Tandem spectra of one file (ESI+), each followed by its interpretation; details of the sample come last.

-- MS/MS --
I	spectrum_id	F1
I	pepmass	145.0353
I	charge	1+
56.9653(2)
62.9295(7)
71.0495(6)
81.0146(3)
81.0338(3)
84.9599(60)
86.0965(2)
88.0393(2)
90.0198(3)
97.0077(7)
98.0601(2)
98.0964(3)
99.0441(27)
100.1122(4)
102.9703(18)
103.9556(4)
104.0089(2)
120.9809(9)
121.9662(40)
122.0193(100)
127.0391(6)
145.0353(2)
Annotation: Fragments with one fitting formula: 99.0441 C5H7O2+, 71.0495 C4H7O+. RT 190 s.

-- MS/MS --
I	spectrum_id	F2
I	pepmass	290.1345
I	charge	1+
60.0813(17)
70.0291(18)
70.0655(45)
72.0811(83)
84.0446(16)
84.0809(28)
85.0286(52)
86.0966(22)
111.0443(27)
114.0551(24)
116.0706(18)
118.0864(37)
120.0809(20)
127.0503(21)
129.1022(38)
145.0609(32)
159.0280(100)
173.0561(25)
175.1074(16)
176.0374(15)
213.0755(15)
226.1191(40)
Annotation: C11H20N3O6+; most likely C11H19N3O6 as [M+H]+. No structure assigned. This scan alone may not settle the call. RT 26 s.
Peaks:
- 60.0813 C3H10N+
- 70.0291 C3H4NO+
- 70.0655 C4H8N+
- 72.0811 C4H10N+
- 84.0446 C4H6NO+
- 84.0809 C5H10N+
- 85.0286 C4H5O2+
- 86.0966 C5H12N+
- 111.0443 C6H7O2+
- 114.0551 C5H8NO2+
- 116.0706 C5H10NO2+
- 118.0864 C5H12NO2+
- 120.0809 C8H10N+
- 127.0503 C5H7N2O2+
- 129.1022 C6H13N2O+
- 145.0609 C5H9N2O3+
- 173.0561 C6H9N2O4+
- 175.1074 C7H15N2O3+
- 213.0755 C10H13O5+ (CH7N3O lost)
- 226.1191 C10H16N3O3+ (CH2O2 + H2O lost)
Candidates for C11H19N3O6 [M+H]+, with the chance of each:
- Asp-Gly-Val, CC(C)C(NC(=O)CNC(=O)C(N)CC(=O)O)C(=O)O: 36%
- Gly-Asp-Val, CC(C)C(NC(=O)C(CC(=O)O)NC(=O)CN)C(=O)O: 9%
- Gly-Val-Asp, CC(C)C(NC(=O)CN)C(=O)NC(CC(=O)O)C(=O)O: 3%
- other: 52%

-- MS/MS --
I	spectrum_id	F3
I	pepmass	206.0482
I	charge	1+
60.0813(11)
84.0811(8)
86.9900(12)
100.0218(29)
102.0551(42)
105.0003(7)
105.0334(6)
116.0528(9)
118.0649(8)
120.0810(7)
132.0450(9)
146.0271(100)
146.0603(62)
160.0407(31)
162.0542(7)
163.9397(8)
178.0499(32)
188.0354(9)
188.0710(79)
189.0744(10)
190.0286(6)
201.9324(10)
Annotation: C7H12NO4S+; most likely C7H11NO4S as [M+H]+. No structure assigned. RT 86 s.

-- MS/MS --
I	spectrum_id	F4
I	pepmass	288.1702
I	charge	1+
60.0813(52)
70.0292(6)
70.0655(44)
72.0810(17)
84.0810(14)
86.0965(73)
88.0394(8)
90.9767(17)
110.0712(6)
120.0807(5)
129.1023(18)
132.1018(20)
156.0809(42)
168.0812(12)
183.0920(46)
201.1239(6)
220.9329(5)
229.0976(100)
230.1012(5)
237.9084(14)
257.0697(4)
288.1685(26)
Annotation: Mass differences fit C3H9N to 229.0976. Candidate ion formulas, none certain: C16H22N3O2+, score 0.55. The first would be C16H21N3O2 as [M+H]+. Under C16H22N3O2+: fragments: 229.0976 C13H13N2O2+, 183.0920 C12H11N2+, 168.0812 C12H10N+, 156.0809 C11H10N+, 132.1018 C6H14NO2+, 129.1023 C6H13N2O+, 120.0807 C8H10N+, 110.0712 C5H8N3+, 88.0394 C3H6NO2+, 86.0965 C5H12N+, 84.0810 C5H10N+, 72.0810 C4H10N+, 70.0655 C4H8N+, 70.0292 C3H4NO+, 60.0813 C3H10N+. RT 124 s.

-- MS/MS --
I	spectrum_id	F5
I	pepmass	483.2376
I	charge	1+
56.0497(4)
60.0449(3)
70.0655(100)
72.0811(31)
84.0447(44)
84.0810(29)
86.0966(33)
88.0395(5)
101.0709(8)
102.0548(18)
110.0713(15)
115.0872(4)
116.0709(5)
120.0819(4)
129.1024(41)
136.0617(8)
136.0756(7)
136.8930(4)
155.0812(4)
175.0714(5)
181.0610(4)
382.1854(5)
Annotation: Fragments with one fitting formula: 129.1024 C6H13N2O+, 116.0709 C5H10NO2+, 110.0713 C5H8N3+, 102.0548 C4H8NO2+, 101.0709 C4H9N2O+, 88.0395 C3H6NO2+, 86.0966 C5H12N+, 84.0810 C5H10N+, 84.0447 C4H6NO+, 72.0811 C4H10N+, 70.0655 C4H8N+. Possible markers: 110.0713 (histidine immonium), 86.0966 (leucine or isoleucine immonium), 84.0810 (lysine or pipecolate immonium). RT 125 s.

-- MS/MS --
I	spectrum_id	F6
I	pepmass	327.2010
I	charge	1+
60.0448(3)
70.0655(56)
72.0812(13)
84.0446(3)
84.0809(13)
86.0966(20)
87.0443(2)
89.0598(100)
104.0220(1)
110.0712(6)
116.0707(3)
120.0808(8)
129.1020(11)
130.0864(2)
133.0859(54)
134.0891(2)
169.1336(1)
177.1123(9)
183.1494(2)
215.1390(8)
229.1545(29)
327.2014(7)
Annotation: Fragments with one fitting formula: 120.0808 C8H10N+, 110.0712 C5H8N3+, 89.0598 C4H9O2+, 86.0966 C5H12N+, 84.0809 C5H10N+, 72.0812 C4H10N+, 70.0655 C4H8N+. Possible markers: 89.0598 (polyethylene glycol unit), 86.0966 (leucine or isoleucine immonium), 70.0655 (proline immonium). RT 135 s.

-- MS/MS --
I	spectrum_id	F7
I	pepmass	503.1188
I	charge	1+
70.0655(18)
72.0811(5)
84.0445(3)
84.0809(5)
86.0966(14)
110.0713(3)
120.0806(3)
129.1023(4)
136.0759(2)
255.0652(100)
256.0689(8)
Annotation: Fragments with one fitting formula: 86.0966 C5H12N+, 70.0655 C4H8N+. Possible markers: 70.0655 (proline immonium). RT 184 s.

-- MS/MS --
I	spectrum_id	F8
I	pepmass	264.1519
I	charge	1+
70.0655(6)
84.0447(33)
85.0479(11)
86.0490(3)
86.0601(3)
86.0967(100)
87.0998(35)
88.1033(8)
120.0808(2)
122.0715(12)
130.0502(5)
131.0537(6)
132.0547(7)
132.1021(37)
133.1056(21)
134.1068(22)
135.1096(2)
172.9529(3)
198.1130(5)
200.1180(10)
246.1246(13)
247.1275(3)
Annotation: Fragments with one fitting formula: 122.0715 C6H8N3+, 86.0967 C5H12N+, 70.0655 C4H8N+. Possible markers: 86.0967 (leucine or isoleucine immonium). RT 59 s.

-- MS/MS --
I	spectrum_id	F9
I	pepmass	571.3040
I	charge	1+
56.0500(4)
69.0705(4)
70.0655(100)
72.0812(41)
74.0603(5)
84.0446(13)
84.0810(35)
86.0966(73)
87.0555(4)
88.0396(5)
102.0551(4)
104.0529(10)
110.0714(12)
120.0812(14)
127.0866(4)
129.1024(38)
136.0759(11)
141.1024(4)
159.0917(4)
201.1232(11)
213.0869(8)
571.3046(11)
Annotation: Fragments with one fitting formula: 136.0759 C8H10NO+, 129.1024 C6H13N2O+, 120.0812 C8H10N+, 110.0714 C5H8N3+, 86.0966 C5H12N+, 84.0810 C5H10N+, 84.0446 C4H6NO+, 72.0812 C4H10N+, 70.0655 C4H8N+. Possible markers: 86.0966 (leucine or isoleucine immonium), 84.0810 (lysine or pipecolate immonium), 70.0655 (proline immonium). Candidate ion formulas, none certain: C28H47N2O8S+, score 0.09. RT 193 s.

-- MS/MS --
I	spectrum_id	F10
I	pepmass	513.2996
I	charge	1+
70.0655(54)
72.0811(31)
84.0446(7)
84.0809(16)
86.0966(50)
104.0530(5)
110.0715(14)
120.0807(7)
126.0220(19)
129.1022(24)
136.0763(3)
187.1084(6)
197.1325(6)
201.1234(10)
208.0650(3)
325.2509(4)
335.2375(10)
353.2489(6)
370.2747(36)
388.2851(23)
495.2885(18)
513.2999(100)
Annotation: Ion formula probably C26H45N2O6S+. RT 196 s.
Peaks:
- 70.0655 C4H8N+
- 72.0811 C4H10N+
- 84.0446 C4H6NO+
- 84.0809 C5H10N+
- 86.0966 C5H12N+
- 104.0530 C4H10NS+
- 120.0807 C8H10N+
- 126.0220 C2H8NO3S+
- 129.1022 C6H13N2O+
- 136.0763 C8H10NO+
- 187.1084 C8H15N2O3+
- 197.1325 C15H17+
- 201.1234 C9H17N2O3+
- 208.0650 C7H14NO4S+
- 370.2747 C24H36NO2+
- 388.2851 C24H38NO3+
- 495.2885 C26H43N2O5S+ (H2O lost)
- 513.2999 precursor

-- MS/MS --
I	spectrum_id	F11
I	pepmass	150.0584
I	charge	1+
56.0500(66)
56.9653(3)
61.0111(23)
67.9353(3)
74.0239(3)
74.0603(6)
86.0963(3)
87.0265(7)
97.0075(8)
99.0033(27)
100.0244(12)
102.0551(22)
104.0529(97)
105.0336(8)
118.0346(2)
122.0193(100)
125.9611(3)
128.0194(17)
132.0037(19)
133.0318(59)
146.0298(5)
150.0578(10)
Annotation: Ion formula C5H12NO2S+; adduct and structure open. RT 159 s.
Peaks:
- 56.0500 C3H6N+ (C2H6O2S lost)
- 61.0111 C2H5S+ (C3H7NO2 lost)
- 74.0603 C3H8NO+ (C2H4OS lost)
- 87.0265 C4H7S+ (CH5NO2 lost)
- 102.0551 C4H8NO2+ (CH4S lost)
- 104.0529 C4H10NS+ (CH2O2 lost)
- 133.0318 C5H9O2S+ (NH3 lost)
- 150.0578 precursor

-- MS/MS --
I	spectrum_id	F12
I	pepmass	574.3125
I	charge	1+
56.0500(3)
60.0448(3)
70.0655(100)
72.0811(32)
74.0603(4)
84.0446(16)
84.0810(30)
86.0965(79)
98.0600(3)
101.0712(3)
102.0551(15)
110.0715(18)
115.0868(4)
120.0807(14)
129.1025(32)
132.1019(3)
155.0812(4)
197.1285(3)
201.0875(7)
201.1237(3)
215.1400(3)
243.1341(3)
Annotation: Fragments with one fitting formula: 129.1025 C6H13N2O+, 120.0807 C8H10N+, 102.0551 C4H8NO2+, 86.0965 C5H12N+, 84.0810 C5H10N+, 84.0446 C4H6NO+, 72.0811 C4H10N+, 70.0655 C4H8N+. Possible markers: 86.0965 (leucine or isoleucine immonium), 84.0810 (lysine or pipecolate immonium), 84.0446 (glutamate or glutamine fragment). Candidate ion formulas, none certain: C30H44N3O8+, score 0.14. RT 181 s.

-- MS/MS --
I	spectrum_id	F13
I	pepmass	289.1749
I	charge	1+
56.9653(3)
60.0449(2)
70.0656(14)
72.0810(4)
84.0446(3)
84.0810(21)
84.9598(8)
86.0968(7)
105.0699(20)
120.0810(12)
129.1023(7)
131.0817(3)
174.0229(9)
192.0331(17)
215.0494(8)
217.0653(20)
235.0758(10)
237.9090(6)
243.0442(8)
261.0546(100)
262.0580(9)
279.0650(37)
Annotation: Fragments with one fitting formula: 129.1023 C6H13N2O+, 120.0810 C8H10N+, 105.0699 C8H9+, 86.0968 C5H12N+, 84.0810 C5H10N+, 70.0656 C4H8N+. Possible markers: 84.0810 (lysine or pipecolate immonium). RT 46 s.

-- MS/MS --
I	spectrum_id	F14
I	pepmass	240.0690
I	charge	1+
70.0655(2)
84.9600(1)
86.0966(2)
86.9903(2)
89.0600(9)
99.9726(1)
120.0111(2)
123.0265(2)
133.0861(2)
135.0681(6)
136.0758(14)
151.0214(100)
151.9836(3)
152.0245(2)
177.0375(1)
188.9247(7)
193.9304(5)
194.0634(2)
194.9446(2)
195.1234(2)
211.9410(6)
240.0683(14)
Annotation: C11H14NO3S+; most likely C11H13NO3S as [M+H]+. No structure assigned. Class: Carboxylic acids and derivatives. RT 43 s.
Peaks:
- 136.0758 C8H10NO+
- 151.0214 C8H7OS+ (C3H7NO2 lost)
- 240.0683 precursor
Candidates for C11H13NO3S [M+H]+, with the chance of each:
- O=C(O)C1CSC(Cc2ccc(O)cc2)N1 (in silico): 17%
- other: 83%

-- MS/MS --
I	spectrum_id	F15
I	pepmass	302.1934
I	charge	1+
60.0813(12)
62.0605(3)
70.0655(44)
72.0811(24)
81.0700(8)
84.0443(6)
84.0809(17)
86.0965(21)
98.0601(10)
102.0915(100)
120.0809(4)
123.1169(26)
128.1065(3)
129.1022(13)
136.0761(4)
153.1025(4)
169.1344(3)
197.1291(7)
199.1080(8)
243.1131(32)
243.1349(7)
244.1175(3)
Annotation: Fragments with one fitting formula: 123.1169 C9H15+, 102.0915 C5H12NO+, 98.0601 C5H8NO+, 86.0965 C5H12N+, 84.0809 C5H10N+, 84.0443 C4H6NO+, 81.0700 C6H9+, 72.0811 C4H10N+, 70.0655 C4H8N+, 60.0813 C3H10N+. Possible markers: 86.0965 (leucine or isoleucine immonium), 84.0809 (lysine or pipecolate immonium), 70.0655 (proline immonium). RT 39 s.

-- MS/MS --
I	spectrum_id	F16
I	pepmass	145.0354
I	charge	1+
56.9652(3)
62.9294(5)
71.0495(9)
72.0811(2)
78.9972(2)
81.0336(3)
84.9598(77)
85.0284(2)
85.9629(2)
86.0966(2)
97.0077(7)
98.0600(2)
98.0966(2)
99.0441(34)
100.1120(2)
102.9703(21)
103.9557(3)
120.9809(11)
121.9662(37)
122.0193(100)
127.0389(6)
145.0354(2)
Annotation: Fragments with one fitting formula: 99.0441 C5H7O2+, 71.0495 C4H7O+. RT 139 s.

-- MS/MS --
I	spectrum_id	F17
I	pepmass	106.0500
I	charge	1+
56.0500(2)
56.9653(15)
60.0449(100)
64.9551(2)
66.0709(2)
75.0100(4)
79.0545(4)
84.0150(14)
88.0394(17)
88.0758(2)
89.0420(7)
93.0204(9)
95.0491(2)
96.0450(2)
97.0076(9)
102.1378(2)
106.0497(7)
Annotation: [M+H]+ of C3H7NO3; best candidate, uncertain: SERINE, NC(CO)C(=O)O. Class: Carboxylic acids and derivatives. RT 109 s.
Peaks:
- 60.0449 C2H6NO+ (CH2O2 lost)
- 88.0394 C3H6NO2+ (H2O lost)
- 106.0497 precursor
Candidates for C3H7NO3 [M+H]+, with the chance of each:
- SERINE, NC(CO)C(=O)O: 66%
- other: 34%

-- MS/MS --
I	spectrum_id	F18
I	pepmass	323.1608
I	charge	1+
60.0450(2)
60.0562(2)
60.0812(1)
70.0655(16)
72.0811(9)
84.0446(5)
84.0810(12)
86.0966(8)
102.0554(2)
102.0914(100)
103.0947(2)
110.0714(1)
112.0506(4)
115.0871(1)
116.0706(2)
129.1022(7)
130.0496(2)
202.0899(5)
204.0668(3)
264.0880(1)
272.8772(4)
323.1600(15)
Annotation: Ion formula probably C16H23N2O5+. RT 38 s.
Peaks:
- 70.0655 C4H8N+
- 72.0811 C4H10N+
- 84.0446 C4H6NO+
- 84.0810 C5H10N+
- 86.0966 C5H12N+
- 102.0914 C5H12NO+
- 129.1022 C6H13N2O+
- 323.1600 precursor

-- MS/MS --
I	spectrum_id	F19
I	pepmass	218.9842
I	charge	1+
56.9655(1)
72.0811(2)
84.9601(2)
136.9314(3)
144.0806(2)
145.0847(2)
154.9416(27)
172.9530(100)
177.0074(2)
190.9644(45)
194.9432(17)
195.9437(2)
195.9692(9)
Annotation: Likely inorganic or metal-containing ion. RT 90 s.

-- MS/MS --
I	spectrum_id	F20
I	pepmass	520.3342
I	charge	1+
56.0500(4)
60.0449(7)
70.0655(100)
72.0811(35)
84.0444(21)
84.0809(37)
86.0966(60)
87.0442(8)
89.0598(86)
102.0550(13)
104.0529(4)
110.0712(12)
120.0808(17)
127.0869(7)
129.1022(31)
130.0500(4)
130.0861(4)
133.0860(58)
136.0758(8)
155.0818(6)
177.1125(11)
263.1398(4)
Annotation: Ion formula probably C22H50NO12+. Class: Organooxygen compounds. RT 175 s.
Peaks:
- 87.0442 C4H7O2+
- 89.0598 C4H9O2+
- 133.0860 C6H13O3+
- 177.1125 C8H17O4+

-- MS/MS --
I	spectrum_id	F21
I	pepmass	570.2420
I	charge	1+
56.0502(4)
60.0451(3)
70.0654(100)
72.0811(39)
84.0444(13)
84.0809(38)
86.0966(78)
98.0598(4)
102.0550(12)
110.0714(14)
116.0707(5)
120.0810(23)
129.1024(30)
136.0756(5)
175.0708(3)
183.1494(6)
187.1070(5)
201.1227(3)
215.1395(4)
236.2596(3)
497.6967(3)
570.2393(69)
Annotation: Fragments with one fitting formula: 129.1024 C6H13N2O+, 120.0810 C8H10N+, 116.0707 C5H10NO2+, 110.0714 C5H8N3+, 102.0550 C4H8NO2+, 86.0966 C5H12N+, 84.0809 C5H10N+, 84.0444 C4H6NO+, 72.0811 C4H10N+, 70.0654 C4H8N+. Possible markers: 120.0810 (phenylalanine immonium), 86.0966 (leucine or isoleucine immonium), 84.0809 (lysine or pipecolate immonium). RT 200 s.

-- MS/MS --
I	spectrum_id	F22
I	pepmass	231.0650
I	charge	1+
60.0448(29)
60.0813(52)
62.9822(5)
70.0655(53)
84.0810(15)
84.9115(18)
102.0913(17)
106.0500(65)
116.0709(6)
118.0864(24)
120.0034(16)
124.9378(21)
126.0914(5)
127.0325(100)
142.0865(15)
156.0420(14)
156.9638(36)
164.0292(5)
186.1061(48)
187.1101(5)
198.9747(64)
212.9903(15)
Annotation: Fragments with one fitting formula: 142.0865 C7H12NO2+, 116.0709 C5H10NO2+, 106.0500 C3H8NO3+, 84.0810 C5H10N+, 70.0655 C4H8N+, 60.0813 C3H10N+, 60.0448 C2H6NO+. Possible markers: 84.0810 (lysine or pipecolate immonium), 70.0655 (proline immonium). RT 15 s.
